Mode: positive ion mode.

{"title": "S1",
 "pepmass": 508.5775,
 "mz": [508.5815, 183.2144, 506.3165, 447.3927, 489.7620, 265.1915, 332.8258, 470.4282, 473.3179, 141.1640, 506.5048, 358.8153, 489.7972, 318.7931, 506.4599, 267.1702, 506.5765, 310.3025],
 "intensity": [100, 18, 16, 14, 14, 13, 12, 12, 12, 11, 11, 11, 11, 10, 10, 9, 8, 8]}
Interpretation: Tentative composition C35H74N+. A better scan would help confirm this. Much of the strong signal is not assigned to this ion. RT 566 s.

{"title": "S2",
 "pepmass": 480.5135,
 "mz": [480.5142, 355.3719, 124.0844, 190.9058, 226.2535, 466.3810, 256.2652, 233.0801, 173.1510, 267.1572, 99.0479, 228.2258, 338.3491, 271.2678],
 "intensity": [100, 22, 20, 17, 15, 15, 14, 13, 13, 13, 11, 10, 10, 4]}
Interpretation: Tentative composition C32H66NO+. A better scan would help confirm this. Much of the strong signal is not assigned to this ion. RT 550 s.

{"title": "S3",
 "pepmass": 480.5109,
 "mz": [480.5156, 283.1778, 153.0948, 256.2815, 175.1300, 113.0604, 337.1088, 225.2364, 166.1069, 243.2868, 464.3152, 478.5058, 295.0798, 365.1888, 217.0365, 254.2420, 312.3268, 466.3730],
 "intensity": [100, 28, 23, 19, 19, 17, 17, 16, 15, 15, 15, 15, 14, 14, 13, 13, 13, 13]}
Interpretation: Tentative composition C32H66NO+. A better scan would help confirm this. Much of the strong signal is not assigned to this ion. RT 547 s.

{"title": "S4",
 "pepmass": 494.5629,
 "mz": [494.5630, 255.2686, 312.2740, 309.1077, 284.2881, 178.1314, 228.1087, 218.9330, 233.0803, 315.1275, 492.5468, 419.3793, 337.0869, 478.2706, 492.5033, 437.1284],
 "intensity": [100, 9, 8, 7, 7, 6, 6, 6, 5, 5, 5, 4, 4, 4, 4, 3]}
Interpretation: Tentative composition C34H72N+. A better scan would help confirm this. RT 538 s.

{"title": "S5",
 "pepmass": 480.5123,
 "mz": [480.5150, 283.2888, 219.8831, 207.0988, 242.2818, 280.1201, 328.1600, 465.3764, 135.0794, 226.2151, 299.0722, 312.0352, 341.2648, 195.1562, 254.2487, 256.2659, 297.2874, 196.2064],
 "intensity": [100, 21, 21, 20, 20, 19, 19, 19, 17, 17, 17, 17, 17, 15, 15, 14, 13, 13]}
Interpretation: Tentative composition C32H66NO+. A better scan would help confirm this. RT 545 s.

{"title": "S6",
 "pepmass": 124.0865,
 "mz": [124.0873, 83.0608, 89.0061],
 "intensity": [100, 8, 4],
 "annotation": ["C6H10N3+ (precursor)", "C4H7N2+ (loss of C2H3N)", ""]}
Interpretation: Ion formula C6H10N3+; adduct and structure open. Class: Diazines. A better scan would help confirm this. Confidence 0.97. RT 544 s.

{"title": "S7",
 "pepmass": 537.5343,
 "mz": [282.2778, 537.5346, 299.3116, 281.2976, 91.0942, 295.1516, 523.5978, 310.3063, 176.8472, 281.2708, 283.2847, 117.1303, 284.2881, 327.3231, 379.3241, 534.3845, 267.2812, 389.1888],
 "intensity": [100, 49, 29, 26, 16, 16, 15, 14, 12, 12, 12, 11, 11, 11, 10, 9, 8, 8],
 "annotation": ["C18H36NO+", "C34H69N2O2+ (precursor)", "", "C18H37N2+", "", "", "", "", "", "", "", "", "", "C21H43O2+", "", "", "C17H35N2+", ""]}
Interpretation: Tentative composition C34H69N2O2+. Class: Fatty Acyls. Confidence 0.59. RT 534 s.
Possible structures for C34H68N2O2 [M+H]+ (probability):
  N-[2-(hexadecanoylamino)ethyl]hexadecanamide, CCCCCCCCCCCCCCCC(=O)NCCNC(=O)CCCCCCCCCCCCCCC (38%)
  none of these (62%)

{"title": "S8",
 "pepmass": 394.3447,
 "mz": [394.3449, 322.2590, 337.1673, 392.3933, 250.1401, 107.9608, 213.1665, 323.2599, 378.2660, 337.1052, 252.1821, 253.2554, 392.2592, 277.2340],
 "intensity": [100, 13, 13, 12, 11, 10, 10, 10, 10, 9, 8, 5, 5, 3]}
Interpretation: Tentative composition C28H44N+. A better scan would help confirm this. RT 538 s.

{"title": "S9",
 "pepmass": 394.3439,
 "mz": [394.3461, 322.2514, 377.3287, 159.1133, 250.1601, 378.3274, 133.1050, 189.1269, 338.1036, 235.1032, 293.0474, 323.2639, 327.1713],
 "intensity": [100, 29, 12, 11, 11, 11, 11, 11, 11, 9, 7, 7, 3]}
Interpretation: Tentative composition C28H44N+. A better scan would help confirm this. RT 539 s.

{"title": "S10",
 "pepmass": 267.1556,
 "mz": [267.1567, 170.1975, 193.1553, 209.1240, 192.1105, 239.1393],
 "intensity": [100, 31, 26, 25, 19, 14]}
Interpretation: Tentative composition C15H23O4+. A better scan would help confirm this. RT 548 s.

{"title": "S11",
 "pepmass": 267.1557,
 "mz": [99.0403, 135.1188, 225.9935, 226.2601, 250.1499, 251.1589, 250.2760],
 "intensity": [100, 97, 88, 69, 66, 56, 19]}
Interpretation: Tentative composition C15H23O4+. A better scan would help confirm this. RT 545 s.

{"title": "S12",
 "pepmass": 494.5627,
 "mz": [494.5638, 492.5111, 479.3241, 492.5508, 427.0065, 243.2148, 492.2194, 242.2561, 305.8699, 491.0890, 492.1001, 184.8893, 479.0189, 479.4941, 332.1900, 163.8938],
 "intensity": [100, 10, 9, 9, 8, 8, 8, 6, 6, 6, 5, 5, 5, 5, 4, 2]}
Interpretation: Tentative composition C34H72N+. A better scan would help confirm this. RT 541 s.

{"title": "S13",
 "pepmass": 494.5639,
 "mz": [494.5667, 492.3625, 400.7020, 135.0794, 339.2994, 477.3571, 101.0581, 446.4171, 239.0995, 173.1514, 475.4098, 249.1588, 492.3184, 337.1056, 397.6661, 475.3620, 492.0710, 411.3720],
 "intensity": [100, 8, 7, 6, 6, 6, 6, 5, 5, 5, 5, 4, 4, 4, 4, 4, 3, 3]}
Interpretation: Tentative composition C34H72N+. A better scan would help confirm this. RT 506 s.

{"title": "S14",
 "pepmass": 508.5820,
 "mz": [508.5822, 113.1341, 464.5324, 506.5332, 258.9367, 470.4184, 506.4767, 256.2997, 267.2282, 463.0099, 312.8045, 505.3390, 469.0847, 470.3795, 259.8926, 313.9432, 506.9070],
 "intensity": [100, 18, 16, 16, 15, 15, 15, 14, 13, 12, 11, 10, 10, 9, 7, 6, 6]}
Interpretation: Tentative composition C35H74N+. A better scan would help confirm this. RT 564 s.

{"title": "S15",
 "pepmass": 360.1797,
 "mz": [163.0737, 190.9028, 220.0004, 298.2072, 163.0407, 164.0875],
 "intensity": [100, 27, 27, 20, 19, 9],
 "annotation": ["C10H11O2+ (loss of C10H15NO3)", "", "", "", "C9H7O3+ (loss of C11H19NO2)", ""]}
Interpretation: [M+NH4]+ of C20H22O5; a weak lead is Di(propylene glycol) dibenzoate, CC(COCC(C)OC(=O)c1ccccc1)OC(=O)c1ccccc1 or something close to it. A better scan would help confirm this. Confidence 0.66. RT 562 s.
Possible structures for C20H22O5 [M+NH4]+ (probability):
  Di(propylene glycol) dibenzoate, CC(COCC(C)OC(=O)c1ccccc1)OC(=O)c1ccccc1 (28%)
  2-(2-benzoyloxypropoxy)propyl benzoate, CC(COC(=O)c1ccccc1)OCC(C)OC(=O)c1ccccc1 (11%)
  none of these (61%)

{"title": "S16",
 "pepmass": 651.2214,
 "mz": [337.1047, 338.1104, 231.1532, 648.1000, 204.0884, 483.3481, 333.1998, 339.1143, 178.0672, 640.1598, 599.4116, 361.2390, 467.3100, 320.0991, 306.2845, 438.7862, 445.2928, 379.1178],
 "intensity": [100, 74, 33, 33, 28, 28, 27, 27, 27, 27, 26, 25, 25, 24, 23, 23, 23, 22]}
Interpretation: Tentative composition C36H36NaO10+. Another ion of the same compound would help confirm this. Much of the strong signal is not assigned to this ion. RT 541 s.

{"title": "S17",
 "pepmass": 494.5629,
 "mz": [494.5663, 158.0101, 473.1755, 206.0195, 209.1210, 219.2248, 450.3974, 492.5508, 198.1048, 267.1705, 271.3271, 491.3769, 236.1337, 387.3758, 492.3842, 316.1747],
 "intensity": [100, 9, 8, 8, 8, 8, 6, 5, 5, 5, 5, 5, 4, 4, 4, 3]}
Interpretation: Tentative composition C34H72N+. A better scan would help confirm this. RT 506 s.

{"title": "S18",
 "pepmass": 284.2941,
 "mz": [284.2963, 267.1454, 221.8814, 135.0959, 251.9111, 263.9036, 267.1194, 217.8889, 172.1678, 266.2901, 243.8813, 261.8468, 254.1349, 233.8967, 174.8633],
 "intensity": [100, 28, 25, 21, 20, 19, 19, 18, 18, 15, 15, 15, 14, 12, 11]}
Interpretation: Tentative composition C18H38NO+. Much of the strong signal is not assigned to this ion. RT 509 s.

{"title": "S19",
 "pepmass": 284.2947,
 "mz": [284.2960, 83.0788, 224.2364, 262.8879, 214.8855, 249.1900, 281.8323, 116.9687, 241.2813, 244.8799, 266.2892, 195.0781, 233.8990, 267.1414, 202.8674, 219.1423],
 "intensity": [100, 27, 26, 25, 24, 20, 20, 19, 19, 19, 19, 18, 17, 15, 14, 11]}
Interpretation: Tentative composition C18H38NO+. Much of the strong signal is not assigned to this ion. RT 511 s.

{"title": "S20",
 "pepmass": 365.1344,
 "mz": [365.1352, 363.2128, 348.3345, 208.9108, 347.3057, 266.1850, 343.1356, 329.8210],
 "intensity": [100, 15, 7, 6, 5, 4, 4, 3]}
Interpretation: Tentative composition C20H22NaO5+. Another ion of the same compound would help confirm this. RT 553 s.

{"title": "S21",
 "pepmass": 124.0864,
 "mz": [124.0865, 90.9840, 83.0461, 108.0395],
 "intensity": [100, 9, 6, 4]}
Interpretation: Ion formula C6H10N3+; adduct and structure open. A better scan would help confirm this. RT 537 s.

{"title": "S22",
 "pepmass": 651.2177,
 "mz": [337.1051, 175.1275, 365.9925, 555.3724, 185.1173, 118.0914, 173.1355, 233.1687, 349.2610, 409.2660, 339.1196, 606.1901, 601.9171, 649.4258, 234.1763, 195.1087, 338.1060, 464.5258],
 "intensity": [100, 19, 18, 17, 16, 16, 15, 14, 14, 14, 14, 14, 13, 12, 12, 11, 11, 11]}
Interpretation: Tentative composition C36H36NaO10+. Another ion of the same compound would help confirm this. RT 556 s.

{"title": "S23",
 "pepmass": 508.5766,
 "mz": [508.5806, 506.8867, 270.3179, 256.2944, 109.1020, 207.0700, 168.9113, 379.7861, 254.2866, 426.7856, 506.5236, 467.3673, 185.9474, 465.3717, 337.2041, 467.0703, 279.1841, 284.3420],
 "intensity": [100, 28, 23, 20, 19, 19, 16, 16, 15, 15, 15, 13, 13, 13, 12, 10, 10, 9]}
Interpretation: Tentative composition C35H74N+. A better scan would help confirm this. RT 556 s.

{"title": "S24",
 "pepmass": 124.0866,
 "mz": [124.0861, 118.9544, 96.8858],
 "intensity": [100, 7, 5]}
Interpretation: Ion formula C6H10N3+; adduct and structure open. A better scan would help confirm this. RT 520 s.

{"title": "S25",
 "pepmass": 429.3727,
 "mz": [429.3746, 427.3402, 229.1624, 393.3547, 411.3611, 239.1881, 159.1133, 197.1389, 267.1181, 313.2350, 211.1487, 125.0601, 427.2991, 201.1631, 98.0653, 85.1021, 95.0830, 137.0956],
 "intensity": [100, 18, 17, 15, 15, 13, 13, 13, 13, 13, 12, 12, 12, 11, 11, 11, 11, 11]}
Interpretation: Tentative composition C29H49O2+. RT 512 s.

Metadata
Acquired on: maXis
Run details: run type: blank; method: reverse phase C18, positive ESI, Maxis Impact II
Title: Lululemon clothes study
